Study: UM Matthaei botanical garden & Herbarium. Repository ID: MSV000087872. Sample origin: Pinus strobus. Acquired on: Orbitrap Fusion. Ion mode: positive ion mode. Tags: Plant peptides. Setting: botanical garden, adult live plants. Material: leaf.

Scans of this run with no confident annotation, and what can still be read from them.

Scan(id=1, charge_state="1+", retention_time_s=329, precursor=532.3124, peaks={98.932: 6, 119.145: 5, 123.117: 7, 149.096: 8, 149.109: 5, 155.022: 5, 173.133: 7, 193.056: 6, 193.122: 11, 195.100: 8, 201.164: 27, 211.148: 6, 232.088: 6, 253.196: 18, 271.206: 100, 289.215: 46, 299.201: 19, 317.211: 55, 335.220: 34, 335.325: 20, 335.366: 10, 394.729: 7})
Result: Ion formula probably C26H46NO10+. This ion alone may not settle the call.

Scan(id=2, charge_state="1+", retention_time_s=331, precursor=500.3224, peaks={77.941: 6, 82.914: 6, 85.065: (8, "C5H9O+"), 121.101: (14, "C9H13+"), 123.085: 7, 167.106: 6, 189.111: 6, 202.024: 5, 257.190: (12, "C18H25O+"), 275.200: (85, "C18H27O2+"), 291.966: 6, 293.211: (100, "C18H29O3+"), 335.347: 32, 479.147: 8})
Result: Ion formula probably C26H46NO8+. This ion alone may not settle the call. Confidence 0.54.

Scan(id=3, charge_state="1+", retention_time_s=332, precursor=550.2653, peaks={83.050: (5, "C5H7O+"), 111.044: (5, "C6H7O2+"), 113.142: 4, 128.120: 4, 130.150: 4, 135.081: (19, "C9H11O+"), 139.039: (30, "C7H7O3+"), 141.994: 4, 157.049: (8, "C7H9O4+"), 167.071: (4, "C9H11O3+"), 173.096: (17, "C12H13O+"), 191.107: 3, 193.932: 3, 209.117: (100, "C12H17O3+"), 311.128: (7, "C19H19O4+"), 329.137: (9, "C19H21O5+"), 335.325: 13, 335.365: 7, 345.135: (5, "C19H21O6+"), 347.148: (5, "C19H23O6+"), 365.159: (5, "C19H25O7+"), 479.206: (10, "C28H31O7+ (loss of H9NO3)")})
Result: Ion formula probably C28H40NO10+. Confidence 0.76.

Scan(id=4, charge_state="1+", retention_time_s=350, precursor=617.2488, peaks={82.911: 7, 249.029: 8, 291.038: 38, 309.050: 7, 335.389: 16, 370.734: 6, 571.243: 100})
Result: Precursor loses CH2O2 to 571.243. Candidate ion formulas, none certain: C34H37N2O9+ (score 0.48, explains 70%).

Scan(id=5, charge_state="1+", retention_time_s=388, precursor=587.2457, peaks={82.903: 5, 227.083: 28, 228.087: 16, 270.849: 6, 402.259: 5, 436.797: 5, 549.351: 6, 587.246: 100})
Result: Ion formula C29H40NaO11+; adduct and structure open. This ion alone may not settle the call.

Scan(id=6, charge_state="1+", retention_time_s=396, precursor=596.3066, peaks={52.057: 5, 85.029: (6, "C4H5O2+"), 131.161: 7, 133.065: (25, "C9H9O+"), 137.060: (100, "C8H9O2+"), 151.075: (7, "C9H11O2+"), 163.075: (53, "C10H11O2+"), 203.107: (11, "C13H15O2+"), 219.102: (7, "C13H15O3+"), 295.133: (45, "C19H19O3+"), 309.066: 7, 327.158: (72, "C20H23O4+"), 335.404: 19, 345.172: (8, "C20H25O5+")})
Result: Likely formula C30H42O11 ([M+NH4]+, ion C30H46NO11+). Likely class: Lignan glycosides. Confidence 0.86.

Scan(id=7, charge_state="1+", retention_time_s=461, precursor=571.4716, peaks={55.055: (14, "C4H7+"), 57.071: (16, "C4H9+"), 67.055: (15, "C5H7+"), 69.071: (30, "C5H9+"), 71.086: (12, "C5H11+"), 79.055: (15, "C6H7+"), 81.070: (22, "C6H9+"), 83.086: (39, "C6H11+"), 85.102: (6, "C6H13+"), 91.055: (5, "C7H7+"), 93.070: (23, "C7H9+"), 95.086: (21, "C7H11+"), 97.102: (37, "C7H13+"), 105.070: (6, "C8H9+"), 107.086: (15, "C8H11+"), 109.101: (11, "C8H13+"), 111.117: (16, "C8H15+"), 117.070: (3, "C9H9+"), 119.086: (7, "C9H11+"), 121.101: (25, "C9H13+"), 123.117: (4, "C9H15+"), 125.133: (4, "C9H17+"), 131.086: (5, "C10H11+"), 133.101: (8, "C10H13+"), 135.117: (16, "C10H15+"), 145.101: (5, "C11H13+"), 147.117: (6, "C11H15+"), 149.132: (8, "C11H17+"), 159.116: (5, "C12H15+"), 161.132: (4, "C12H17+"), 173.132: (4, "C13H17+"), 187.148: (2, "C14H19+"), 243.211: (2, "C18H27+"), 261.221: (8, "C18H29O+"), 317.248: (3, "C21H33O2+"), 571.472: (100, "C37H63O4+ (precursor)")})
Result: Ion formula probably C37H63O4+.

Scan(id=8, charge_state="1+", retention_time_s=470, precursor=903.5594, peaks={69.071: 2, 503.244: 18, 515.245: 4, 521.256: 8, 531.239: 10, 537.249: (32, "C32H33N4O4+"), 538.257: 37, 545.219: 3, 546.222: (5, "C30H32N3O7+"), 547.229: (13, "C30H33N3O7+•"), 549.249: 3, 559.233: 3, 563.228: 3, 564.230: 8, 565.242: (54, "C33H33N4O5+"), 566.246: 7, 575.269: (11, "C37H37NO5+•"), 579.260: 3, 581.277: (15, "C34H37N4O5+"), 591.258: (15, "C35H35N4O5+"), 592.265: 3, 593.243: 6, 597.267: 3, 606.245: 17, 607.252: 43, 609.264: 4, 623.244: 6, 624.253: 33, 625.263: (100, "C35H37N4O7+"), 799.551: 3, 816.554: 3, 825.530: 5, 870.567: 3, 875.558: 2, 885.553: (25, "C55H73N4O6+ (loss of H2O)"), 903.563: (63, "C55H75N4O7+ (precursor)")})
Result: Tentatively C=Cc1c(C)c2cc3nc(c4c5nc(cc6[nH]c(cc1[nH]2)c(C)c6CC)C(C)=C5C(=O)OC4(O)C(=O)OC)C(CCC(=O)OCC=C(C)CCCC(C)CCCC(C)CCCC(C)C)C3C or a related isomer (C55H74N4O7, [M+H]+). Likely class: Tetrapyrroles and derivatives. Confidence 0.61.
Possible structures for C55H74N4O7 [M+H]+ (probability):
  C=Cc1c(C)c2cc3nc(c4c5nc(cc6[nH]c(cc1[nH]2)c(C)c6CC)C(C)=C5C(=O)OC4(O)C(=O)OC)C(CCC(=O)OCC=C(C)CCCC(C)CCCC(C)CCCC(C)C)C3C (61%)
  other (39%)
